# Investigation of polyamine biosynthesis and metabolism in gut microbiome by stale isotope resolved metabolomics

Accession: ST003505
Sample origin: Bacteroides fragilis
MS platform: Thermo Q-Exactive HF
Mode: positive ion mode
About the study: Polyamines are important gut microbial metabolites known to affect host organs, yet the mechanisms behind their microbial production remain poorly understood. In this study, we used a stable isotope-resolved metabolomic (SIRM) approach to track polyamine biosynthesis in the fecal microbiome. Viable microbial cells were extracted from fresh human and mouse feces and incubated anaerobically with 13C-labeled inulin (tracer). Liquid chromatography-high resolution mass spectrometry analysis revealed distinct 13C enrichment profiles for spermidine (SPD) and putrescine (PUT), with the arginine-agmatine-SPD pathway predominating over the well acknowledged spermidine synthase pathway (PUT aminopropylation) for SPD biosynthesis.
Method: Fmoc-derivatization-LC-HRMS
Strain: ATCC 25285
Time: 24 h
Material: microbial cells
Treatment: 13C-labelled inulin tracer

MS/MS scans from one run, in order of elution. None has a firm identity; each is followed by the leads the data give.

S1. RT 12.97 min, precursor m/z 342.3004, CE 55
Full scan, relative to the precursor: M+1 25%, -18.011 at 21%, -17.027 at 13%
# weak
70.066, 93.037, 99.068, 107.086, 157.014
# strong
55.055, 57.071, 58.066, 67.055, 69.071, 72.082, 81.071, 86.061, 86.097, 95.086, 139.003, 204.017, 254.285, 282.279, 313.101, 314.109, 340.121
Ion C20H40NO3+, likely [M+H]+ of C20H39NO3; structure open. (p = 0.81).
Assigned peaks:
  55.055 C4H7+
  57.071 C4H9+
  58.066 C3H8N+
  67.055 C5H7+
  69.071 C5H9+
  70.066 C4H8N+
  72.082 C4H10N+
  81.071 C6H9+
  86.061 C4H8NO+
  86.097 C5H12N+
  95.086 C7H11+
  107.086 C8H11+
  254.285 C17H36N+ (C3H4O3 lost)

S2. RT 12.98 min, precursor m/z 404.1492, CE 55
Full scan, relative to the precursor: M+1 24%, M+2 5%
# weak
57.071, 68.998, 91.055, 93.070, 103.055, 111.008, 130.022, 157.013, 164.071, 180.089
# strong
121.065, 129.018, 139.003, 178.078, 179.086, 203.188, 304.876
Tentative composition C24H22NO5+. (p = 0.75).
Assigned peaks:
  57.071 C4H9+
  68.998 C3HO2+
  93.070 C7H9+
  111.008 C5H3O3+
  121.065 C8H9O+
  129.018 C5H5O4+
  157.013 C6H5O5+
  164.071 C9H10NO2+
  178.078 C14H10+•
  179.086 C14H11+

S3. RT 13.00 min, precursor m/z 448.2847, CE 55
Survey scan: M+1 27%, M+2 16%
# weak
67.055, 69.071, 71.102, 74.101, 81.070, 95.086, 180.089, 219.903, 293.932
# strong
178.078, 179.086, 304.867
Tentative composition C29H38NO3+. (p = 0.83).
Assigned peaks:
  69.071 C5H9+
  81.070 C6H9+
  95.086 C7H11+
  178.078 C14H10+•
  179.086 C14H11+

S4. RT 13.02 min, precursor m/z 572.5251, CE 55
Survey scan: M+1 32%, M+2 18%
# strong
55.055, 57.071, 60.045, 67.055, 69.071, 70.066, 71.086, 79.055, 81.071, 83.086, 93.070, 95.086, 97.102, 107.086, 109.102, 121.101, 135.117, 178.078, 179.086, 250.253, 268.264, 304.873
Likely the lipid Cer 34:0;O4 (C34H69NO5, [M+H]+). (p = 0.70).
Assigned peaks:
  55.055 C4H7+
  57.071 C4H9+
  60.045 C2H6NO+
  67.055 C5H7+
  69.071 C5H9+
  70.066 C4H8N+
  71.086 C5H11+
  79.055 C6H7+
  81.071 C6H9+
  83.086 C6H11+
  93.070 C7H9+
  95.086 C7H11+
  97.102 C7H13+
  107.086 C8H11+
  109.102 C8H13+
  121.101 C9H13+
  135.117 C10H15+
  250.253 C17H32N+

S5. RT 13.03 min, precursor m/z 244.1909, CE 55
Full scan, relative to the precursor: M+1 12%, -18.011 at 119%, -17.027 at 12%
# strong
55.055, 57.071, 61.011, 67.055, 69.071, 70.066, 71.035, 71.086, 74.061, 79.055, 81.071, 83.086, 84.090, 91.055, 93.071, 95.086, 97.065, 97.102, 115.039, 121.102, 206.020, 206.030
Ion C13H26NO3+, likely [M+H]+ of C13H25NO3; structure open. (p = 0.87).
Assigned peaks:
  55.055 C4H7+ (C9H19NO3 lost)
  57.071 C4H9+ (C9H17NO3 lost)
  67.055 C5H7+ (C8H19NO3 lost)
  69.071 C5H9+ (C8H17NO3 lost)
  70.066 C4H8N+ (C9H18O3 lost)
  71.086 C5H11+ (C8H15NO3 lost)
  74.061 C3H8NO+ (C10H18O2 lost)
  79.055 C6H7+ (C7H19NO3 lost)
  81.071 C6H9+ (C7H17NO3 lost)
  83.086 C6H11+ (C7H15NO3 lost)
  91.055 C7H7+ (C6H19NO3 lost)
  93.071 C7H9+ (C6H17NO3 lost)
  95.086 C7H11+ (C6H15NO3 lost)
  97.065 C6H9O+ (C7H17NO2 lost)
  97.102 C7H13+ (C6H13NO3 lost)
  115.039 C5H7O3+ (C8H19N lost)
  121.102 C9H13+ (C4H13NO3 lost)

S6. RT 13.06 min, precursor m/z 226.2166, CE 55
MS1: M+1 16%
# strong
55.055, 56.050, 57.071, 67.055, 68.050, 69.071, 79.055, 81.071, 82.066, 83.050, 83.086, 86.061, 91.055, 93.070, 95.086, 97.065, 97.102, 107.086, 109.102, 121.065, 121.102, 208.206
Ion C14H28NO+, likely [M+H]+ of C14H27NO; structure open. (p = 0.75).
Assigned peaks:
  55.055 C4H7+ (C10H21NO lost)
  56.050 C3H6N+ (C11H22O lost)
  57.071 C4H9+ (C10H19NO lost)
  67.055 C5H7+ (C9H21NO lost)
  68.050 C4H6N+ (C10H22O lost)
  69.071 C5H9+ (C9H19NO lost)
  79.055 C6H7+ (C8H21NO lost)
  81.071 C6H9+ (C8H19NO lost)
  82.066 C5H8N+ (C9H20O lost)
  83.050 C5H7O+ (C9H21N lost)
  83.086 C6H11+ (C8H17NO lost)
  86.061 C4H8NO+ (C10H20 lost)
  91.055 C7H7+ (C7H21NO lost)
  93.070 C7H9+ (C7H19NO lost)
  95.086 C7H11+ (C7H17NO lost)
  97.065 C6H9O+ (C8H19N lost)
  97.102 C7H13+ (C7H15NO lost)
  107.086 C8H11+ (C6H17NO lost)
  109.102 C8H13+ (C6H15NO lost)
  121.102 C9H13+ (C5H15NO lost)
  208.206 C14H26N+ (H2O lost)

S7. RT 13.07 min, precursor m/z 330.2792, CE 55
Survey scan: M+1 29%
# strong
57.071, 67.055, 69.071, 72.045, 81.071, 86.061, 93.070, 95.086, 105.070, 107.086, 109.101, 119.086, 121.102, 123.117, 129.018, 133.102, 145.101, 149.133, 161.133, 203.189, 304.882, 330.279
Composition C22H36NO+; not identified further. (p = 0.99).
Assigned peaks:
  57.071 C4H9+
  67.055 C5H7+
  69.071 C5H9+
  72.045 C3H6NO+
  81.071 C6H9+
  86.061 C4H8NO+
  93.070 C7H9+
  95.086 C7H11+
  105.070 C8H9+
  107.086 C8H11+
  109.101 C8H13+
  119.086 C9H11+
  121.102 C9H13+
  123.117 C9H15+
  133.102 C10H13+ (C12H23NO lost)
  145.101 C11H13+ (C11H23NO lost)
  149.133 C11H17+ (C11H19NO lost)
  161.133 C12H17+ (C10H19NO lost)
  330.279 C22H36NO+ (precursor)

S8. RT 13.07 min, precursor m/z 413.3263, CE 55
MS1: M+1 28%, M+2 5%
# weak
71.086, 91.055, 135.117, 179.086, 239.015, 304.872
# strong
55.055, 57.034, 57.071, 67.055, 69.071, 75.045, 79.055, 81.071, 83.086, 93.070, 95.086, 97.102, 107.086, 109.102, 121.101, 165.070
Composition C24H45O5+; not identified further. (p = 0.98).
Assigned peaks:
  55.055 C4H7+
  57.034 C3H5O+
  57.071 C4H9+
  67.055 C5H7+
  69.071 C5H9+
  71.086 C5H11+
  75.045 C3H7O2+
  79.055 C6H7+
  81.071 C6H9+
  83.086 C6H11+
  91.055 C7H7+
  93.070 C7H9+
  95.086 C7H11+
  97.102 C7H13+
  107.086 C8H11+
  109.102 C8H13+
  121.101 C9H13+
  135.117 C10H15+

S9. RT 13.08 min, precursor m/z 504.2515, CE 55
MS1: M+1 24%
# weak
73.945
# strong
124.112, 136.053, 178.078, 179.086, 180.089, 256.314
Ion C29H39KNO4+, likely [M+K]+ of C29H39NO4; structure open. This ion alone may not settle the call. (p = 0.73).
Assigned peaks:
  124.112 C8H14N+
  136.053 C6H11KN+
  178.078 C14H10+•
  179.086 C14H11+

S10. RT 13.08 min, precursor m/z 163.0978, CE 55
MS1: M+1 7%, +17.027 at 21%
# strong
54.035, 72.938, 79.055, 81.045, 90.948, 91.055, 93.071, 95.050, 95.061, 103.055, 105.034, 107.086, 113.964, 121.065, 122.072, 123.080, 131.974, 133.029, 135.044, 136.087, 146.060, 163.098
Composition C8H11N4+; not identified further.

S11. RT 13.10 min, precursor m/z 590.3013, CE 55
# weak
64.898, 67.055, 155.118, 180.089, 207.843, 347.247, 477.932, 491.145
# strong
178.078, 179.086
Tentative composition C37H40N3O4+. (p = 0.68).
Assigned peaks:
  67.055 C5H7+
  155.118 C8H15N2O+
  178.078 C14H10+•
  179.086 C14H11+
Ranked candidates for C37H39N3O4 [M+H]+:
  CN(CCCNC(=O)OCC1c2ccccc2-c2ccccc21)CCCNC(=O)OCC1c2ccccc2-c2ccccc21 (in silico) (9%)
  O=C(NCCCCNCCCNC(=O)OCC1c2ccccc2-c2ccccc21)OCC1c2ccccc2-c2ccccc21 (in silico) (5%)
  NCCCNCCCCN(C(=O)OCC1c2ccccc2-c2ccccc21)C(=O)OCC1c2ccccc2-c2ccccc21 (3%)
  none of these (83%)

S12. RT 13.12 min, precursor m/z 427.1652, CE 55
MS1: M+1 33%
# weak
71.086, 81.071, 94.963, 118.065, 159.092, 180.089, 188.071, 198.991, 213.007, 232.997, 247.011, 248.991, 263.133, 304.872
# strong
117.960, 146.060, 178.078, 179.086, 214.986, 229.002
[M+H]+ of C26H22N2O4, probably O=C(NC(Cc1c[nH]c2ccccc12)C(=O)O)OCC1c2ccccc2-c2ccccc21. (p = 0.86).
Assigned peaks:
  81.071 C6H9+
  118.065 C8H8N+ (*c1c[nH]c2ccccc12)
  146.060 C9H8NO+
  159.092 C10H11N2+ tryptophan immonium
  178.078 C14H10+•
  179.086 C14H11+ (*CC1c2ccccc2-c2ccccc21)
  188.071 C11H10NO2+ (*C(Cc1c[nH]c2ccccc12)C(=O)O)
Ranked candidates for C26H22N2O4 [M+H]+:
  O=C(NC(Cc1c[nH]c2ccccc12)C(=O)O)OCC1c2ccccc2-c2ccccc21 (86%)
  none of these (14%)

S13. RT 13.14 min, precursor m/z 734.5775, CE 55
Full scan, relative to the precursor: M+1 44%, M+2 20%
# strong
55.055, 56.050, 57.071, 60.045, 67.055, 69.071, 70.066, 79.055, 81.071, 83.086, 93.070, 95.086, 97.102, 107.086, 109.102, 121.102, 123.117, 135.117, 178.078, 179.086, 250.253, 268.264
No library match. No confident formula. Low-mass fragments fit 135.117 C10H15+, 123.117 C9H15+, 121.102 C9H13+, 109.102 C8H13+, 107.086 C8H11+, 97.102 C7H13+, 95.086 C7H11+, 93.070 C7H9+, 83.086 C6H11+, 81.071 C6H9+, 79.055 C6H7+, 70.066 C4H8N+, 69.071 C5H9+, 67.055 C5H7+.

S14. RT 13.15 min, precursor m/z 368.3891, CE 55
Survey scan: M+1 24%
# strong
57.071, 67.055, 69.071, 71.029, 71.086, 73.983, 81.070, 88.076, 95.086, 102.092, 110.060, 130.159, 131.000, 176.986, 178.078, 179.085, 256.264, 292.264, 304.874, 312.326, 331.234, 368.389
Tentative composition C24H50NO+. This scan alone may not settle the call.

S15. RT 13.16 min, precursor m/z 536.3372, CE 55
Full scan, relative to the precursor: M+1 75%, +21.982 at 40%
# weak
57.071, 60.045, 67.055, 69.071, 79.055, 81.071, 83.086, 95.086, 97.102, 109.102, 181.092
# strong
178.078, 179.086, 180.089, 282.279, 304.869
Tentative composition C33H46NO5+. (p = 0.51).
Assigned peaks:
  57.071 C4H9+
  67.055 C5H7+
  69.071 C5H9+
  79.055 C6H7+
  95.086 C7H11+
  109.102 C8H13+
  178.078 C14H10+•
  179.086 C14H11+

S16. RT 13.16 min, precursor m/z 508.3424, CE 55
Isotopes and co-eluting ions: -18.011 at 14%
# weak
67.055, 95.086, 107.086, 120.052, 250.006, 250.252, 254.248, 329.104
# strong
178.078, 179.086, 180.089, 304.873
Tentative composition C32H46NO4+. (p = 0.74).
Assigned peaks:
  67.055 C5H7+
  107.086 C8H11+
  178.078 C14H10+•
  179.086 C14H11+

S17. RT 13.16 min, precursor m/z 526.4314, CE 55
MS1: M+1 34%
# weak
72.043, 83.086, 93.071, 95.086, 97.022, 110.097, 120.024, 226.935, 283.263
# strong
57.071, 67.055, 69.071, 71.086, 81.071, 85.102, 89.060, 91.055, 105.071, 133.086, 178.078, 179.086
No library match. No confident formula. Low-mass fragments fit 133.086 C6H13O3+, 110.097 C7H12N+, 105.071 C8H9+, 95.086 C7H11+, 93.071 C7H9+, 91.055 C7H7+, 89.060 C4H9O2+, 85.102 C6H13+, 83.086 C6H11+, 81.071 C6H9+, 69.071 C5H9+.

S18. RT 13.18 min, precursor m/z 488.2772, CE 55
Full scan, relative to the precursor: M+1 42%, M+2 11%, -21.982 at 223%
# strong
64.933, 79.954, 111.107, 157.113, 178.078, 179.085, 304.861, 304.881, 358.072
Tentative composition C29H39NNaO4+. This ion alone may not settle the call. Much of the strong signal is not assigned to this ion.

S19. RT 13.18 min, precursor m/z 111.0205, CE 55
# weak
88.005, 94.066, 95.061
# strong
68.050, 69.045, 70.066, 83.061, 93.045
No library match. No confident formula. The spectrum may be mixed.

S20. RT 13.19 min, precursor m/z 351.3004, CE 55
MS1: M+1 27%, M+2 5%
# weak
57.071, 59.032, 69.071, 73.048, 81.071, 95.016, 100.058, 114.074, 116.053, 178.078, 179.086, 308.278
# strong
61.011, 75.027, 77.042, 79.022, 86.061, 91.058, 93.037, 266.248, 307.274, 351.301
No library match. No confident formula. Low-mass fragments fit 86.061 C4H8NO+, 81.071 C6H9+, 69.071 C5H9+.

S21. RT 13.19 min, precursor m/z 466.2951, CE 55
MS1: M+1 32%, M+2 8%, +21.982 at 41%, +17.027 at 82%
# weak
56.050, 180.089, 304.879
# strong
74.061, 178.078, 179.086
Ion C29H40NO4+, likely [M+H]+ of C29H39NO4; structure open. (p = 0.83).
Assigned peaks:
  74.061 C3H8NO+
  178.078 C14H10+•
  179.086 C14H11+
Ranked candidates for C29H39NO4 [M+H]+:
  2-(9H-fluoren-9-ylmethoxycarbonylamino)tetradecanoic acid, CCCCCCCCCCCCC(NC(=O)OCC1c2ccccc2-c2ccccc21)C(=O)O (19%)
  14-(9H-fluoren-9-ylmethoxycarbonylamino)tetradecanoic acid, O=C(O)CCCCCCCCCCCCCNC(=O)OCC1c2ccccc2-c2ccccc21 (4%)
  none of these (77%)

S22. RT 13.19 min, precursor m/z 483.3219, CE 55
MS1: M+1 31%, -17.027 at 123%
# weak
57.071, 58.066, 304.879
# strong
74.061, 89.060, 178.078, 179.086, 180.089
Ion C29H43N2O4+, likely [M+NH4]+ of C29H39NO4; structure open. (p = 0.78).
Assigned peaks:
  58.066 C3H8N+
  74.061 C3H8NO+
  178.078 C14H10+•
  179.086 C14H11+
